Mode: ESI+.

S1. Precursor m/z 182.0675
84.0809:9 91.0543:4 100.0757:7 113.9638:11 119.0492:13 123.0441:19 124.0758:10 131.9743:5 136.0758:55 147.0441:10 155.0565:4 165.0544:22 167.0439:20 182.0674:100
Likely formula C6H7N5O2 ([M+H]+, ion C6H8N5O2+). Eluted at 26 s.

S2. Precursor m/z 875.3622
60.0448:14[C2H6NO+] 84.0445:18[C4H6NO+] 126.0550:96[C6H8NO2+] 132.1019:11[C6H14NO2+] 138.0550:22[C7H8NO2+] 144.0655:21[C6H10NO3+] 167.0344:6 168.0656:10[C8H10NO3+] 173.1284:9[C8H17N2O2+] 186.0761:36[C8H12NO4+] 204.0867:100[C8H14NO5+] 219.1341:55[C9H19N2O4+] 274.0919:17[C11H16NO7+] 422.2117:9
Tentative composition C34H59N4O22+. Eluted at 41 s.

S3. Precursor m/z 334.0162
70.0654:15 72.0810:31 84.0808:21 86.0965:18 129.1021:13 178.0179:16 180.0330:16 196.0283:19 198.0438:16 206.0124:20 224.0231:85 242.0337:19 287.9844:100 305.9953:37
By mass alone: 129.1021 C6H13N2O+, 86.0965 C5H12N+, 84.0808 C5H10N+, 72.0810 C4H10N+, 70.0654 C4H8N+. Often a marker: 86.0965 (leucine or isoleucine immonium), 84.0808 (lysine or pipecolate immonium); isomers are possible. Eluted at 64 s.

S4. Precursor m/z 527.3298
70.0654:62[C4H8N+] 84.0809:16[C5H10N+] 86.0965:11[C5H12N+] 110.0711:7[C5H8N3+] 112.0868:13[C5H10N3+] 116.0707:19[C5H10NO2+] 127.0863:29[C6H11N2O+] 155.0816:21[C7H11N2O2+] 229.1549:26[C11H21N2O3+] 237.1348:16[C11H17N4O2+] 294.1548:21[C11H18N8O2+•] 311.1824:16[C13H23N6O3+] 428.2612:14[C18H34N7O5+ (loss of C5H9NO)] 527.3301:100[C23H43N8O6+ precursor]
Tentative composition C23H43N8O6+. Eluted at 55 s.

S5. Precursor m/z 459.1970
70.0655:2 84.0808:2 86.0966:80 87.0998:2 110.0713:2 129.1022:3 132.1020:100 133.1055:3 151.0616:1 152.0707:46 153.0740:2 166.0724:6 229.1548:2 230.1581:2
Formula candidates: C19H28N6NaO6+ (93% of fragment height). The first would be C19H28N6O6 as [M+Na]+. If C19H28N6NaO6+: fragments: 166.0724 C6H8N5O+, 152.0707 C8H10NO2+, 132.1020 C6H14NO2+, 86.0966 C5H12N+. Eluted at 25 s.

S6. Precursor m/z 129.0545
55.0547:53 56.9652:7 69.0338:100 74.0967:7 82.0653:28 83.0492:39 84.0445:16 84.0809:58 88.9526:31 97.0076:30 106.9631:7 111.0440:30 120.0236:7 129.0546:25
Losses from the precursor: H2O to 111.0440, CH2O2 to 83.0492, C2H4O2 to 69.0338, C2H2O3 to 55.0547. By mass alone: 111.0440 C6H7O2+, 84.0445 C4H6NO+, 83.0492 C5H7O+, 69.0338 C4H5O+, 55.0547 C4H7+. Often a marker: 84.0445 (glutamate or glutamine fragment); isomers are possible. Eluted at 56 s.

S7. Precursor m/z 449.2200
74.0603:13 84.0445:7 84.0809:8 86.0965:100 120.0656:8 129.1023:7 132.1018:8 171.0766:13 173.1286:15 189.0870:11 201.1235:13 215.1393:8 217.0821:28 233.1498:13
Formula candidates: C23H34N2O5P+ (96% of fragment height). By mass alone: 173.1286 C8H17N2O2+, 171.0766 C7H11N2O3+, 132.1018 C6H14NO2+, 129.1023 C6H13N2O+, 120.0656 C4H10NO3+, 86.0965 C5H12N+, 84.0809 C5H10N+, 84.0445 C4H6NO+, 74.0603 C3H8NO+. Often a marker: 86.0965 (leucine or isoleucine immonium); isomers are possible. Eluted at 37 s.

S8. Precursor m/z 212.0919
69.0702:1 70.0654:1 72.0811:3 84.0809:2 110.0713:1 120.0809:5[C8H10N+ (loss of C2H4O4)] 129.1023:2 148.0758:6[C9H10NO+ (loss of CH2O2 + H2O)] 166.0500:3 176.0708:43[C10H10NO2+ (loss of 2 H2O)] 177.0743:3 194.0813:100[C10H12NO3+ (loss of H2O)] 195.0850:6 212.0919:23[C10H14NO4+ precursor]
[M+H]+ of C10H13NO4, probably CC(O)CNc1cc(C(=O)O)ccc1O. Likely class: Benzene and substituted derivatives. Eluted at 30 s.
Possible structures for C10H13NO4 [M+H]+ (probability): CC(O)CNc1cc(C(=O)O)ccc1O: 0.72 | something else: 0.28

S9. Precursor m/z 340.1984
70.0655:5[C4H8N+] 84.0809:5[C5H10N+] 86.0966:4[C5H12N+] 110.0714:100[C5H8N3+] 129.1023:4[C6H13N2O+] 136.0759:5[C8H10NO+] 136.0871:7[C7H10N3+] 138.0664:6[C6H8N3O+] 164.0820:5[C8H10N3O+] 181.1086:24[C8H13N4O+] 209.1036:44[C9H13N4O2+] 227.1143:5[C9H15N4O3+] 304.1764:4[C15H22N5O2+ (loss of 2 H2O)] 340.1982:14[C15H26N5O4+ precursor]
Likely formula C15H25N5O4 ([M+H]+, ion C15H26N5O4+). Likely class: Polypeptides. Eluted at 27 s.
Possible structures for C15H25N5O4 [M+H]+ (probability): CCC(C)C(NC(=O)C(Cc1cnc[nH]1)NC(=O)C(C)N)C(=O)O: 0.09 | CC(C)CC(NC(=O)C(Cc1cnc[nH]1)NC(=O)C(C)N)C(=O)O: 0.04 | something else: 0.87

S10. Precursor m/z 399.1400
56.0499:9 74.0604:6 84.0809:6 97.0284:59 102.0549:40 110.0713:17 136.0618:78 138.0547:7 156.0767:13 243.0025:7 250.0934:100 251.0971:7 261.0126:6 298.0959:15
By mass alone: 156.0767 C6H10N3O2+, 138.0547 C7H8NO2+, 136.0618 C5H6N5+, 110.0713 C5H8N3+, 102.0549 C4H8NO2+, 97.0284 C5H5O2+, 84.0809 C5H10N+, 74.0604 C3H8NO+, 56.0499 C3H6N+. Often a marker: 136.0618 (protonated adenine), 110.0713 (histidine immonium); isomers are possible. Eluted at 20 s.

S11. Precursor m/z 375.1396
70.0654:11[C4H8N+] 72.0810:5[C4H10N+] 84.0445:8[C4H6NO+] 86.0965:17[C5H12N+] 108.0443:15[C6H6NO+] 129.1021:7[C6H13N2O+] 132.1019:6[C6H14NO2+] 133.0608:5[C4H9N2O3+] 182.0812:100[C9H12NO3+] 183.0849:5 201.1233:4[C9H17N2O3+] 226.0822:5 244.0925:5 263.1056:9
Tentative composition C15H23N2O9+. Eluted at 37 s.

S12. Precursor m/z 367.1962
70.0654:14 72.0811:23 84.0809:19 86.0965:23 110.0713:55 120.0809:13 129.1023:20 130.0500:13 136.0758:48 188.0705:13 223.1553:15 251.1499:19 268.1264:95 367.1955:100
By mass alone: 136.0758 C8H10NO+, 130.0500 C5H8NO3+, 129.1023 C6H13N2O+, 120.0809 C8H10N+, 110.0713 C5H8N3+, 86.0965 C5H12N+, 84.0809 C5H10N+, 72.0811 C4H10N+, 70.0654 C4H8N+. Often a marker: 136.0758 (tyrosine immonium), 110.0713 (histidine immonium), 86.0965 (leucine or isoleucine immonium); isomers are possible. Eluted at 53 s.

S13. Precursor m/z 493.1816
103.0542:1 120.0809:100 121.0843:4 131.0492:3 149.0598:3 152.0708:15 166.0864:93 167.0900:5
By mass alone: 152.0708 C8H10NO2+, 120.0809 C8H10N+. Often a marker: 120.0809 (phenylalanine immonium); isomers are possible. Eluted at 29 s.

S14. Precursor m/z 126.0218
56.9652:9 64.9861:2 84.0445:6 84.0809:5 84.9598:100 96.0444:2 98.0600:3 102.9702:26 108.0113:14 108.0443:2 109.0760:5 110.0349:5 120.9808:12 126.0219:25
Composition C2H8NO3S+; not identified further. Much of the strong signal is not assigned to this ion. Eluted at 20 s.

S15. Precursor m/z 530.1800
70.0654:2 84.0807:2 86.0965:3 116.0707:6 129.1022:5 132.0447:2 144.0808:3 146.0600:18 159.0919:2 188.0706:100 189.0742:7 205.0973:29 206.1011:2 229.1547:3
Formula candidates: C22H32N3O10S+ (97% of fragment height). By mass alone: 116.0707 C5H10NO2+. Eluted at 52 s.

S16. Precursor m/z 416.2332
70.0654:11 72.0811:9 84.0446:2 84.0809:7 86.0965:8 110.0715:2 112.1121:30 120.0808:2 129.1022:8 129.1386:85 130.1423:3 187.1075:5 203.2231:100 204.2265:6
By mass alone: 129.1386 C7H17N2+, 129.1022 C6H13N2O+, 112.1121 C7H14N+, 86.0965 C5H12N+, 84.0809 C5H10N+, 72.0811 C4H10N+, 70.0654 C4H8N+. Eluted at 64 s.

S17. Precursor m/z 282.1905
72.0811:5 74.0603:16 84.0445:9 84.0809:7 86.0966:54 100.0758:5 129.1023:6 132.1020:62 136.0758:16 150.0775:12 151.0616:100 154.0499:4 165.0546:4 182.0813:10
By mass alone: 136.0758 C8H10NO+, 132.1020 C6H14NO2+, 129.1023 C6H13N2O+, 100.0758 C5H10NO+, 86.0966 C5H12N+, 84.0809 C5H10N+, 84.0445 C4H6NO+, 74.0603 C3H8NO+. Often a marker: 136.0758 (tyrosine immonium), 86.0966 (leucine or isoleucine immonium); isomers are possible. Eluted at 24 s.

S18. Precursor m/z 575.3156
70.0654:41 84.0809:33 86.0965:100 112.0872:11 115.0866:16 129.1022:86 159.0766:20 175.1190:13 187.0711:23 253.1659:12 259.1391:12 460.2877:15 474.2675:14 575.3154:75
Formula candidates: C26H44N6NaO7+ (97% of fragment height). By mass alone: 159.0766 C6H11N2O3+, 129.1022 C6H13N2O+, 115.0866 C5H11N2O+, 112.0872 C5H10N3+, 86.0965 C5H12N+, 84.0809 C5H10N+, 70.0654 C4H8N+. Often a marker: 86.0965 (leucine or isoleucine immonium), 84.0809 (lysine or pipecolate immonium), 70.0654 (proline immonium); isomers are possible. Eluted at 37 s.

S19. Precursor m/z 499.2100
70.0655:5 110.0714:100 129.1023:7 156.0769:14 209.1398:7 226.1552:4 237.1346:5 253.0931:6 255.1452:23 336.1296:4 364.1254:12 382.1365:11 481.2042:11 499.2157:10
By mass alone: 156.0769 C6H10N3O2+, 129.1023 C6H13N2O+, 110.0714 C5H8N3+. Often a marker: 110.0714 (histidine immonium); isomers are possible. Eluted at 23 s.

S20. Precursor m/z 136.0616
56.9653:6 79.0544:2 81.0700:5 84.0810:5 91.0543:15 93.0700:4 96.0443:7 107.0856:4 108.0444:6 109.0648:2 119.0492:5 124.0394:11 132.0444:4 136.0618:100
Tentative composition C5H6N5+. Eluted at 58 s.

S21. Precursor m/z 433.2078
70.0655:5[C4H8N+] 72.0809:3 84.0810:2 86.0965:22[C5H12N+] 102.0549:3 116.0706:42[C5H10NO2+] 129.1020:4 146.0601:16[C9H8NO+] 159.0918:4 188.0707:100[C11H10NO2+] 189.0739:6 205.0973:31[C11H13N2O2+] 211.0573:4 229.1548:35[C11H21N2O3+]
[M+H]+ of C21H28N4O6; a weak lead is CCC(C)C(N)C(=O)NC(CC(=O)O)C(=O)NC(Cc1c[nH]c2ccccc12)C(=O)O or something close to it. Eluted at 50 s.

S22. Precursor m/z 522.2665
70.0654:33[C4H8N+] 84.0445:25[C4H6NO+] 86.0966:16[C5H12N+] 102.0551:15[C4H8NO2+] 113.0710:15[C5H9N2O+] 115.0864:17[C5H11N2O+] 120.0807:13[C8H10N+] 132.1020:14[C6H14NO2+] 166.0859:24[C9H12NO2+] 251.1136:27[C11H15N4O3+] 269.1244:34[C11H17N4O4+] 286.1501:18[C11H20N5O4+] 375.1994:16[C14H27N6O6+] 522.2672:100[C23H36N7O7+ precursor]
Tentative composition C23H36N7O7+. Eluted at 54 s.

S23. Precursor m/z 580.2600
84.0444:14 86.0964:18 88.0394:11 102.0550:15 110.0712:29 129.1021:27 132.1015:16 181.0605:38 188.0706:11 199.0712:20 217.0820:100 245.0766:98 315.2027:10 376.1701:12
By mass alone: 129.1021 C6H13N2O+, 110.0712 C5H8N3+, 102.0550 C4H8NO2+, 88.0394 C3H6NO2+, 86.0964 C5H12N+, 84.0444 C4H6NO+. Often a marker: 110.0712 (histidine immonium), 86.0964 (leucine or isoleucine immonium); isomers are possible. Eluted at 54 s.

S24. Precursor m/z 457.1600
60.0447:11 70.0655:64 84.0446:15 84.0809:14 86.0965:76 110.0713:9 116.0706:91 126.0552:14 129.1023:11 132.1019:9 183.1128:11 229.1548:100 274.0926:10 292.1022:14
Formula candidates: C23H25N2O8+ (93% of fragment height). The first would be C23H24N2O8 as [M+H]+. If C23H25N2O8+: peaks explained: 292.1022 C11H18NO8+, 274.0926 C11H16NO7+, 183.1128 C9H15N2O2+, 132.1019 C6H14NO2+, 129.1023 C6H13N2O+, 126.0552 C6H8NO2+, 116.0706 C5H10NO2+, 86.0965 C5H12N+, 84.0809 C5H10N+, 84.0446 C4H6NO+, 70.0655 C4H8N+, 60.0447 C2H6NO+. Eluted at 44 s.

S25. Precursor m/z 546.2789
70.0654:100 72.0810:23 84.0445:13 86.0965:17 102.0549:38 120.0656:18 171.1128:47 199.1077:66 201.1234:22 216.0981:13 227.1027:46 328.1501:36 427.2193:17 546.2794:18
By mass alone: 171.1128 C8H15N2O2+, 120.0656 C4H10NO3+, 102.0549 C4H8NO2+, 86.0965 C5H12N+, 84.0445 C4H6NO+, 72.0810 C4H10N+, 70.0654 C4H8N+. Often a marker: 86.0965 (leucine or isoleucine immonium), 70.0654 (proline immonium); isomers are possible. Eluted at 43 s.

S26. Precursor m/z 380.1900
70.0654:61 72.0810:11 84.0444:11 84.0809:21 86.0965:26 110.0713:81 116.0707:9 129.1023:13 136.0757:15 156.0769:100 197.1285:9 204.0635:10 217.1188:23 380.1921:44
By mass alone: 156.0769 C6H10N3O2+, 136.0757 C8H10NO+, 129.1023 C6H13N2O+, 116.0707 C5H10NO2+, 110.0713 C5H8N3+, 86.0965 C5H12N+, 84.0809 C5H10N+, 84.0444 C4H6NO+, 72.0810 C4H10N+, 70.0654 C4H8N+. Often a marker: 136.0757 (tyrosine immonium), 110.0713 (histidine immonium), 86.0965 (leucine or isoleucine immonium); isomers are possible. Eluted at 41 s.

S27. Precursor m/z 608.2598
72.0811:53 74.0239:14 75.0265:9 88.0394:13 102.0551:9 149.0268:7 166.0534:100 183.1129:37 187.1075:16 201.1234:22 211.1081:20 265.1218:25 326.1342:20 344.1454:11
By mass alone: 102.0551 C4H8NO2+, 88.0394 C3H6NO2+, 74.0239 C2H4NO2+, 72.0811 C4H10N+. Eluted at 49 s.

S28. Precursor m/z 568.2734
60.0561:14 70.0655:74[C4H8N+] 110.0714:100[C5H8N3+] 112.0870:37[C5H10N3+] 128.0455:15[C4H6N3O2+] 140.0818:13[C6H10N3O+] 166.0726:28[C6H8N5O+] 234.0992:25[C10H12N5O2+] 241.0929:25[C9H13N4O4+] 241.1297:58[C10H17N4O3+] 242.0772:53[C9H12N3O5+] 252.1095:54[C10H14N5O3+] 405.2096:18[C15H29N6O7+] 568.2729:65[C24H38N7O9+ precursor]
Likely formula C24H37N7O9 ([M+H]+, ion C24H38N7O9+). This scan alone may not settle the call. Eluted at 29 s.
Possible structures for C24H37N7O9 [M+H]+ (probability): CC(O)C(NC(=O)C(CCC(=O)O)NC(=O)C(N)CCCNC(=N)N)C(=O)NC(Cc1ccc(O)cc1)C(=O)O (in silico): 0.11 | CC(O)C(NC(=O)C(N)CCCNC(=N)N)C(=O)NC(CCC(=O)O)C(=O)NC(Cc1ccc(O)cc1)C(=O)O (in silico): 0.03 | something else: 0.86

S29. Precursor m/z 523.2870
84.0444:10[C4H6NO+] 84.0809:100[C5H10N+] 101.1074:8[C5H13N2+] 120.0808:62[C8H10N+] 129.1022:25[C6H13N2O+] 130.0499:14[C5H8NO3+] 147.0764:24[C5H11N2O3+] 169.0972:5[C8H13N2O2+] 186.1238:10[C8H16N3O2+] 221.1286:15[C12H17N2O2+] 237.1232:8[C12H17N2O3+] 249.1243:5[C13H17N2O3+] 294.1444:8[C14H20N3O4+] 523.2881:34[C24H39N6O7+ precursor]
Tentative composition C24H39N6O7+. Eluted at 40 s.

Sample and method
Source: Homo sapiens
Instrument: Q Exactive
Preparation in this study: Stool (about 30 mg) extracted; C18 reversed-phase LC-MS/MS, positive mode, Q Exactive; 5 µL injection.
Clinical group: inflammatory bowel disease
Method: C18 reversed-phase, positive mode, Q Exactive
Material: feces
Dataset: SEED - Hyperbaric
Repository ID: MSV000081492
